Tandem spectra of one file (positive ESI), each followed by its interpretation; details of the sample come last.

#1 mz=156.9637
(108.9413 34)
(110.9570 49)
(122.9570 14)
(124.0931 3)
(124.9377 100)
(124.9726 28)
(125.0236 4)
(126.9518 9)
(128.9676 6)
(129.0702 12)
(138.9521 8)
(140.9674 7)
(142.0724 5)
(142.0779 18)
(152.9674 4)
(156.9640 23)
Likely inorganic or metal-containing ion. tR 1287 s.

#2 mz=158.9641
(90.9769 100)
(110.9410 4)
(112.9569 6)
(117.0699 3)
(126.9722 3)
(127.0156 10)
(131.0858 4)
Likely inorganic or metal-containing ion. tR 1288 s.

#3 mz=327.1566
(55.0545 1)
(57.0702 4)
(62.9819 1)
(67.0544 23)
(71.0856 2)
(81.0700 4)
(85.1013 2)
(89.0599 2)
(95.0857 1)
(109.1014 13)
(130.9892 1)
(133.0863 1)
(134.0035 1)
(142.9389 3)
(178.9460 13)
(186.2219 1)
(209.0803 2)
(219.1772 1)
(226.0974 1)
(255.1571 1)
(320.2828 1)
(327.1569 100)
By mass alone: 109.1014 C8H13+, 89.0599 C4H9O2+, 85.1013 C6H13+, 81.0700 C6H9+, 71.0856 C5H11+, 67.0544 C5H7+, 57.0702 C4H9+. No formula scored well. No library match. tR 1291 s.

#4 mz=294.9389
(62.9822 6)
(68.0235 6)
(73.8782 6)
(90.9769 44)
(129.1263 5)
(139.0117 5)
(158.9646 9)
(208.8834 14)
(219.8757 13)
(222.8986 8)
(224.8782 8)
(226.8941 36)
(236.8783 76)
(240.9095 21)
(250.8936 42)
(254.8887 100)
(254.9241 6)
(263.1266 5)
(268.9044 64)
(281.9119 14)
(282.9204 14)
Likely inorganic or metal-containing ion. tR 1292 s.

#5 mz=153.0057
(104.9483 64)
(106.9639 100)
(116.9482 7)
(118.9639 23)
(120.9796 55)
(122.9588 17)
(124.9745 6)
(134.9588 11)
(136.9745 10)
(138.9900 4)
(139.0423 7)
Likely inorganic or metal-containing ion. tR 1293 s.

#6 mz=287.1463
(62.9819 2)
(128.8447 1)
(140.0730 1)
(215.0896 1) [C8H16NaO5+ (C4H8O lost)]
(215.1258 16) [C9H20NaO4+ (C3H4O2 lost)]
(229.1050 1) [C9H18NaO5+ (C3H6O lost)]
(239.9106 1)
(261.1673 1)
(287.1466 100) [precursor]
Tentative composition C12H24NaO6+. tR 1293 s.

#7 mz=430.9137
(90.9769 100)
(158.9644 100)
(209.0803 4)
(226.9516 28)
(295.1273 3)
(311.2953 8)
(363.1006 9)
Likely inorganic or metal-containing ion. tR 1294 s.

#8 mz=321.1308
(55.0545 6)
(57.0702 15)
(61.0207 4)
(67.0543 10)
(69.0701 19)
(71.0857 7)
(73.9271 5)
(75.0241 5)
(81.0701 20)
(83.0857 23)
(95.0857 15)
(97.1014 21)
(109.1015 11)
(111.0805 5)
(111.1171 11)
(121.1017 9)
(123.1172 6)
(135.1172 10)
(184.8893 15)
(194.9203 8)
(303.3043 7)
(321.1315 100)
By mass alone: 135.1172 C10H15+, 123.1172 C9H15+, 121.1017 C9H13+, 111.1171 C8H15+, 109.1015 C8H13+, 97.1014 C7H13+, 95.0857 C7H11+, 83.0857 C6H11+, 81.0701 C6H9+, 71.0857 C5H11+, 69.0701 C5H9+, 67.0543 C5H7+, 57.0702 C4H9+, 55.0545 C4H7+. Candidate ion formulas, none certain: C21H21OS+ (score 0.18, explains 79%). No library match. tR 1297 s.

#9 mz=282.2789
(55.0545 8) [C4H7+]
(57.0702 39) [C4H9+]
(69.0700 60) [C5H9+]
(71.0857 29) [C5H11+]
(81.0701 33) [C6H9+]
(83.0856 67) [C6H11+ (C12H25NO lost)]
(85.1014 17) [C6H13+ (C12H23NO lost)]
(86.0603 18) [C4H8NO+ (C14H28 lost)]
(93.0700 9) [C7H9+ (C11H27NO lost)]
(95.0858 39) [C7H11+ (C11H25NO lost)]
(97.0648 16) [C6H9O+ (C12H27N lost)]
(97.1014 65) [C7H13+ (C11H23NO lost)]
(100.0759 28) [C5H10NO+ (C13H26 lost)]
(107.0857 14) [C8H11+ (C10H25NO lost)]
(109.1013 27) [C8H13+ (C10H23NO lost)]
(111.0805 24) [C7H11O+ (C11H25N lost)]
(111.1169 45) [C8H15+ (C10H21NO lost)]
(114.0915 33) [C6H12NO+ (C12H24 lost)]
(121.1014 31) [C9H13+ (C9H23NO lost)]
(123.1171 13) [C9H15+ (C9H21NO lost)]
(125.0963 16) [C8H13O+ (C10H23N lost)]
(125.1328 9) [C9H17+ (C9H19NO lost)]
(128.1073 20) [C7H14NO+ (C11H22 lost)]
(135.1169 42) [C10H15+ (C8H21NO lost)]
(137.1324 10) [C10H17+ (C8H19NO lost)]
(139.1120 15) [C9H15O+ (C9H21N lost)]
(142.1230 11) [C8H16NO+ (C10H20 lost)]
(149.1327 26) [C11H17+ (C7H19NO lost)]
(153.1276 8) [C10H17O+ (C8H19N lost)]
(163.1481 18)
(177.1637 8)
(191.1796 11)
(247.2422 44) [C18H31+ (H2O + NH3 lost)]
(250.1780 100)
(265.2528 30) [C18H33O+ (NH3 lost)]
(282.2794 75) [precursor]
The ion is C18H36NO+. Likely class: Fatty Acyls. tR 1297 s.

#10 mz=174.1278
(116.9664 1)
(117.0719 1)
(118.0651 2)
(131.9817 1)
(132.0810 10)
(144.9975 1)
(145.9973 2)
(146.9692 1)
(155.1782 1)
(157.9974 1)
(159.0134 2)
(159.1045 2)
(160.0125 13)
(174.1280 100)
Tentative composition C12H16N+. The call may need more than this one scan. tR 1297 s.

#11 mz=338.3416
(55.0545 15) [C4H7+]
(57.0702 66) [C4H9+]
(67.0544 16) [C5H7+]
(69.0701 69) [C5H9+]
(71.0857 50) [C5H11+]
(81.0700 51) [C6H9+]
(83.0857 100) [C6H11+]
(85.1013 30) [C6H13+]
(86.0602 12) [C4H8NO+]
(95.0857 60) [C7H11+]
(97.0650 19) [C6H9O+]
(97.1014 89) [C7H13+]
(100.0759 32) [C5H10NO+]
(107.0856 17) [C8H11+]
(109.1014 43) [C8H13+]
(111.0806 25) [C7H11O+]
(111.1170 56) [C8H15+]
(114.0916 40) [C6H12NO+]
(121.1014 34) [C9H13+]
(123.1171 22) [C9H15+]
(125.0963 20) [C8H13O+]
(125.1327 18) [C9H17+]
(128.1071 22) [C7H14NO+]
(135.1170 49) [C10H15+]
(137.1326 10) [C10H17+]
(139.1119 23) [C9H15O+ (C13H29N lost)]
(142.1228 13) [C8H16NO+ (C14H28 lost)]
(149.1328 39) [C11H17+ (C11H27NO lost)]
(153.1276 10) [C10H17O+ (C12H27N lost)]
(156.1385 12) [C9H18NO+ (C13H26 lost)]
(163.1482 24) [C12H19+ (C10H25NO lost)]
(177.1642 12) [C13H21+ (C9H23NO lost)]
(256.2641 11) [C16H34NO+ (C6H10 lost)]
(303.3048 39) [C22H39+ (H2O + NH3 lost)]
(321.3159 25) [C22H41O+ (NH3 lost)]
(338.3419 63) [precursor]
Ion C22H44NO+, likely [M+H]+ of C22H43NO; structure open. Likely class: Fatty Acyls. tR 1298 s.

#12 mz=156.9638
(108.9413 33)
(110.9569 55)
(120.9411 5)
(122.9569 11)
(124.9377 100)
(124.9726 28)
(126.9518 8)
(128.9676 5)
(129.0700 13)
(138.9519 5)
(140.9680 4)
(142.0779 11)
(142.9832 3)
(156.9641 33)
Likely inorganic or metal-containing ion. tR 1298 s.

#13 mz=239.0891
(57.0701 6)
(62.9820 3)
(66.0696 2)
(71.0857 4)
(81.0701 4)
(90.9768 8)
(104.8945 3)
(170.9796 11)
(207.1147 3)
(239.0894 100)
By mass alone: 81.0701 C6H9+, 71.0857 C5H11+, 57.0701 C4H9+. No formula scored well. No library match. tR 1298 s.

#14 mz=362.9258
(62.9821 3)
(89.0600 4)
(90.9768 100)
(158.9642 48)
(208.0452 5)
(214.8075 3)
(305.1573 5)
Likely salt cluster ion: C5H5O10Na6+. tR 1299 s.

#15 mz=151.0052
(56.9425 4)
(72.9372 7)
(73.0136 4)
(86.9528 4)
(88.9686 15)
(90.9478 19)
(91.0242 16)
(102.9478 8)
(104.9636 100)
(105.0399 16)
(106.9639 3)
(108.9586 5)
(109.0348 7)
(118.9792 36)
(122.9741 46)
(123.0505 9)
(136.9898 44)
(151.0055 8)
Likely iron adduct ion: FeC3H11O3+. tR 1299 s.

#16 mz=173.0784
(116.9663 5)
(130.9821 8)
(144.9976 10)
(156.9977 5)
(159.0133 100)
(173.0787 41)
Tentative composition C6H14NaO4+. Another ion of the same compound would help confirm this. Some main peaks are unassigned, so the spectrum may be mixed. tR 1300 s.

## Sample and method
Mass spectrometer: Q Exactive HF
Sample: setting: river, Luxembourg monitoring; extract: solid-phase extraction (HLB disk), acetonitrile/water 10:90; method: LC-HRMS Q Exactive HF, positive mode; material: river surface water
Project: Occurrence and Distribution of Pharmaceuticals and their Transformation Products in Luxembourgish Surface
